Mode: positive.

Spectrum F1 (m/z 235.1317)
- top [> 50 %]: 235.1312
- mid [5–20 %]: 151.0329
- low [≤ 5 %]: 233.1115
Tentative composition C12H20NaO3+. This ion alone may not settle the call. Elutes at 417 s.

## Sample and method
Sample origin: Burkholderia cenocepacia
MS platform: impact II
Preparation in this study: Cultures extracted with ethyl acetate or C18 SPE; extracts analysed by UPLC-HRMS/MS on a Bruker impact II in positive mode.
Genotype: wild type
Strain: J2315
Medium: synthetic CF sputum medium (SCFM2)
Method: positive mode, impact II
Data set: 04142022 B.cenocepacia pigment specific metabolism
Keywords: Burkholderia cenocepacia, pyomelanin, biotransformation, methylthiolation, SCFM2
